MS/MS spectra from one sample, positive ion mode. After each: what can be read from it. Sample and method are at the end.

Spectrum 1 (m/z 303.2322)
81.0704 (141) (C6H9+)
93.0703 (168) (C7H9+)
109.1013 (164) (C8H13+)
127.1119 (367) (C8H15O+)
133.1012 (454) (C10H13+)
135.1168 (137) (C10H15+)
145.1011 (188) (C11H13+)
147.1167 (255) (C11H15+)
155.1065 (125) (C9H15O2+)
159.1168 (157) (C12H15+)
194.9406 (1000)
199.1481 (273) (C15H19+)
212.9511 (860)
217.1585 (153) (C15H21O+)
217.9566 (470)
235.9670 (178)
257.1000 (131)
267.2108 (135) (C20H27+)
283.0294 (143)
285.1234 (243)
285.2211 (230) (C20H29O+)
303.2318 (796) (precursor)
Call: Composition C20H31O2+; not identified further. It comes off at 590 s.

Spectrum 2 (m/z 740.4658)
58.9530 (38)
73.0654 (40) (C4H9O+)
75.9202 (42)
87.0444 (126) (C4H7O2+)
89.0602 (1000) (C4H9O2+)
99.9186 (43)
101.8641 (38)
115.8612 (38)
118.0553 (40)
133.0859 (737) (C6H13O3+)
137.1516 (41)
176.8312 (40)
177.1122 (217) (C8H17O4+)
204.0458 (38)
204.7642 (42)
256.9326 (39)
405.4636 (43)
405.4793 (48)
508.1818 (39)
538.0181 (38)
618.2627 (43)
711.9171 (39)
Call: Ion formula probably C32H70NO17+. This spectrum alone may not be enough to confirm it. It comes off at 596 s.
Possible structures for C32H66O17 [M+NH4]+ (probability): HO-PEG16-OH, OCCOCCOCCOCCOCCOCCOCCOCCOCCOCCOCCOCCOCCOCCOCCOCCO: 27%; not listed: 73%

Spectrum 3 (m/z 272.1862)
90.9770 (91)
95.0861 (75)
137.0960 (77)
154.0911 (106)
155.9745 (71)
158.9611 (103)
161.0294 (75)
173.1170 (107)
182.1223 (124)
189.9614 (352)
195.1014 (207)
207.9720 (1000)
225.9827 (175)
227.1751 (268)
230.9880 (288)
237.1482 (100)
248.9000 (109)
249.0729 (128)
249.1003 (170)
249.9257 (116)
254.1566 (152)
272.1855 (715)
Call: By mass alone: 95.0861 C7H11+. It comes off at 595 s.

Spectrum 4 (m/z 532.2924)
83.0497 (32)
101.0601 (65) (C5H9O2+)
129.0547 (94) (C6H9O3+)
145.1012 (60) (C11H13+)
147.0651 (40)
171.1168 (34)
199.1478 (25)
213.1636 (44) (C16H21+)
217.0789 (136)
229.1222 (29)
263.1794 (61) (C20H23+)
277.1949 (87) (C21H25+)
295.2054 (28)
305.1898 (70) (C22H25O+)
323.2004 (1000) (C22H27O2+)
333.1845 (71)
341.2110 (79) (C22H29O3+)
351.1953 (86) (C23H27O3+)
369.2055 (36)
469.2580 (39)
479.2424 (30)
497.2528 (124) (C29H37O7+)
Call: Ion formula probably C29H42NO8+. Another ion of the same compound would help confirm this. It comes off at 604 s.

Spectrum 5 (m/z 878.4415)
83.0497 (76) (C5H7O+)
85.0289 (293) (C4H5O2+)
101.0600 (62) (C5H9O2+)
111.0443 (108) (C6H7O2+)
127.0392 (184) (C6H7O3+)
129.0547 (153) (C6H9O3+)
137.0596 (101) (C8H9O2+)
145.0495 (449) (C6H9O4+)
147.0651 (331) (C6H11O4+)
163.0598 (98) (C6H11O5+)
175.0752 (118) (C11H11O2+)
264.3083 (41)
273.0963 (77) (C12H17O7+)
325.2164 (193) (C22H29O2+)
337.2161 (297) (C23H29O2+)
343.2265 (112) (C22H31O3+)
355.2258 (267) (C23H31O3+)
373.2371 (1000) (C23H33O4+)
391.2473 (144) (C23H35O5+)
473.1946 (79) (C29H29O6+)
519.2950 (78) (C29H43O8+)
680.1584 (74)
Call: Ion C41H68NO19+, likely [M+NH4]+ of C41H64O19; structure open. Class: Steroids and steroid derivatives. It comes off at 602 s.
Possible structures for C41H64O19 [M+NH4]+ (probability): CC12CCC(OC3OC(CO)C(OC4OC(COC5OC(CO)C(O)C(O)C5O)C(O)C(O)C4O)C(O)C3O)CC1CCC1C2CCC2(C)C(C3=CC(=O)OC3)CCC12O: 30%; CC1OC(OC2CC(O)C3(C)C(CCC4C3CCC3(C)C(C5=CC(=O)OC5)CCC43O)C2)C(O)C(O)C1OC1OC(COC2OC(CO)C(O)C(O)C2O)C(O)C(O)C1O: 5%; not listed: 65%

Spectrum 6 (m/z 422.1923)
86.0969 (16)
90.9110 (11)
103.8942 (11)
120.9662 (17)
145.9976 (22)
164.0083 (13)
176.9922 (17)
187.8308 (11)
195.0028 (23)
259.1902 (56) (C14H27O4+)
281.1720 (92) (C14H26NaO4+)
281.9377 (12)
299.1823 (34)
304.3645 (23)
326.8578 (12)
361.1382 (187) (C14H27NaO7P+)
363.0468 (11)
379.1489 (1000) (C14H29NaO8P+)
404.2906 (12)
405.3230 (12)
405.4338 (14)
422.1913 (165) (precursor)
Call: A weak lead: LPE 11:0;O, C16H34NO8P, [M+Na]+. Another ion of the same compound would help confirm this. It comes off at 593 s.

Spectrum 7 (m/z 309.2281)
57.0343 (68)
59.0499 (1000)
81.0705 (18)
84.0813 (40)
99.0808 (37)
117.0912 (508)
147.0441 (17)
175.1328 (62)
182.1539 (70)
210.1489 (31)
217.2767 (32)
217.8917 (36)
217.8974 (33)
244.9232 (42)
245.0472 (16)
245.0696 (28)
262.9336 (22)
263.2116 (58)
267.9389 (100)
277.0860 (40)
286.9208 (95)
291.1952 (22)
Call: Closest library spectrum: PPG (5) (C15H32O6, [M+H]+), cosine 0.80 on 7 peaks; too weak to name it. Ranked ion formulas (unconfirmed): C15H33O6+ (score 0.49, explains 47%); C16H29N4O2+ (score 0.14, explains 61%). By mass alone: 117.0912 C6H13O2+, 59.0499 C3H7O+, 57.0343 C3H5O+. It comes off at 597 s.

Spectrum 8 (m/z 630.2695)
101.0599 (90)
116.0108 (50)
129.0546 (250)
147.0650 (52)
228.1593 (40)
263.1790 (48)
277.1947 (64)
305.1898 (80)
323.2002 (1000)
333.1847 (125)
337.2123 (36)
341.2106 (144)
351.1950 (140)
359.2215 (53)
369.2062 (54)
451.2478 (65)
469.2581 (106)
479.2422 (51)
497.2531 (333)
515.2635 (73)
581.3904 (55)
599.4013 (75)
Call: Ranked ion formulas (unconfirmed): C36H40NO9+ (score 0.22, explains 88%). By mass alone: 101.0599 C5H9O2+. It comes off at 605 s.

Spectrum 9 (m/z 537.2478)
52.9633 (31)
85.0289 (116) (C4H5O2+)
120.9314 (30)
129.0546 (43) (C6H9O3+)
153.0544 (78) (C8H9O3+)
187.1104 (32) (C11H16NaO+)
201.1634 (41) (C15H21+)
216.2679 (487)
242.2966 (30)
275.0640 (34)
290.9294 (35)
307.2056 (41) (C22H27O+)
316.1620 (31)
325.2159 (203)
336.8141 (35)
337.2157 (254)
343.2263 (38)
355.2263 (223)
373.2366 (100)
405.4843 (32)
491.2900 (94)
537.2455 (1000) (precursor)
Call: Ion C29H38NaO8+, likely [M+Na]+ of C29H38O8; structure open. Another ion of the same compound would help confirm this. It comes off at 605 s.

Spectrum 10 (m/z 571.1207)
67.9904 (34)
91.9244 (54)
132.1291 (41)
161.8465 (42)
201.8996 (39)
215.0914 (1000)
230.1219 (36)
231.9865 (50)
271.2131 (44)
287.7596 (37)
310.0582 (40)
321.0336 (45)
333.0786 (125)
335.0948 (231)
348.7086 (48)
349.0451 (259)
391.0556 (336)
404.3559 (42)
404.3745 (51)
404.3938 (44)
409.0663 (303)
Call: Ranked ion formulas (unconfirmed): C18H29N4O13P2+ (score 0.11, explains 71%); C26H23N2O13+ (score 0.08, explains 64%). Precursor loses C6H10O5 to 409.0663, C6H12O6 to 391.0556. It comes off at 593 s.

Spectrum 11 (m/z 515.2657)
83.0496 (226) (C5H7O+)
87.0446 (232) (C4H7O2+)
101.0600 (485) (C5H9O2+)
107.0494 (147) (C7H7O+)
129.0547 (745) (C6H9O3+)
199.1479 (137) (C15H19+)
209.1325 (116) (C16H17+)
277.1948 (142) (C21H25+)
287.1790 (126) (C22H23+)
305.1899 (386) (C22H25O+)
315.1741 (115)
323.2003 (1000) (C22H27O2+)
333.1847 (567) (C23H25O2+)
341.2109 (280) (C22H29O3+)
351.1950 (571) (C23H27O3+)
369.2060 (209) (C23H29O4+)
391.2106 (172) (C22H31O6+)
451.2471 (156) (C28H35O5+)
469.2579 (198) (C28H37O6+)
479.2428 (178) (C29H35O6+)
497.2530 (442) (C29H37O7+)
515.2638 (217) (precursor)
Call: Ion C29H39O8+, likely [M+H]+ of C29H38O8; structure open. Class: Steroids and steroid derivatives. It comes off at 604 s.
Possible structures (probability): CC1CC(O)C2(O)OC3CC4(C=O)C(=CCC5C4CCC4(C)C(C6=CC(=O)OC6)CCC54)CC3OC2O1 as [M+H]+ (in silico): 13%; calactin, CC1CC(O)C2(O)OC3CC4(C=O)C(CCC5C4CCC4(C)C(C6=CC(=O)OC6)CCC54O)CC3OC2O1 as [M+H-H2O]+: 12%; CC1CC(O)C2(O)OC3CC4=CCC5C(CCC6(C)C(C7=CC(=O)OC7)CCC56)C4(C=O)CC3OC2O1 as [M+H]+ (in silico): 5%; not listed: 70%

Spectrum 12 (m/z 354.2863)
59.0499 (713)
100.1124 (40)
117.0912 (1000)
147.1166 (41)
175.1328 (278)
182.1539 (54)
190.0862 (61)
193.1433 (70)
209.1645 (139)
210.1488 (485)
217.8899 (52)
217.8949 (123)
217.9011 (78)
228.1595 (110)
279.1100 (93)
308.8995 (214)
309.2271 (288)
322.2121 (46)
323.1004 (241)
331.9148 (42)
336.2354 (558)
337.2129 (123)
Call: By mass alone: 117.0912 C6H13O2+, 59.0499 C3H7O+. It comes off at 600 s.

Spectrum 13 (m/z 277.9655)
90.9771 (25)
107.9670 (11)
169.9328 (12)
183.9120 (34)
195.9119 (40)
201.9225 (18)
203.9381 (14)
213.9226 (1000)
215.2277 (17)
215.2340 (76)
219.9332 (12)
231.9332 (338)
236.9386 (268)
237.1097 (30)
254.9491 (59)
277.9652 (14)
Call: Likely inorganic or metal-containing ion. It comes off at 590 s.

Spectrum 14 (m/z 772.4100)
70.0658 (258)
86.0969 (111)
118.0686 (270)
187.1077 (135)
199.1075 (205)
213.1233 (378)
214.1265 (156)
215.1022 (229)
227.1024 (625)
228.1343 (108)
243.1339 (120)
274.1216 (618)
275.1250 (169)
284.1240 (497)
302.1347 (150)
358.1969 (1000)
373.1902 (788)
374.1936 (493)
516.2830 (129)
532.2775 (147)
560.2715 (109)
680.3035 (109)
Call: By mass alone: 86.0969 C5H12N+, 70.0658 C4H8N+. It comes off at 593 s.

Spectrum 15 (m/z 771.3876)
70.0657 (68) (C4H8N+)
118.0687 (292) (C5H12NS+)
159.0915 (52) (C10H11N2+)
163.0896 (29)
174.0581 (27)
213.1233 (438)
217.9423 (146)
217.9491 (85)
228.1338 (33)
246.1268 (78) (C10H20N3O2S+)
256.1441 (35)
274.1218 (673)
284.1387 (60)
345.1954 (31)
373.1901 (1000)
399.2030 (69)
407.0912 (29)
407.1692 (34)
515.2795 (119)
531.2752 (120)
559.2695 (180)
764.0720 (30)
Call: Ion C37H55N8O8S+, likely [M+H]+ of C37H54N8O8S; structure open. It comes off at 595 s.
Possible structures for C37H54N8O8S [M+H]+ (probability): CNC(CCSC)C(=O)NC(CCC(N)=O)C(=O)NC(C(=O)NC(Cc1c[nH]c2ccccc12)C(=O)N1CCCC1C(=O)N1CCCC1C(=O)O)C(C)C (in silico): 11%; not listed: 89%

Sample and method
Sample origin: Euploea core
Mass spectrometer: Q Exactive
Study design: Untargeted metabolomics of a gut segment (midgut, MG1) from the butterfly Euploea core.
Study: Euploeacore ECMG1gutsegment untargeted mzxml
Keywords: euploea core
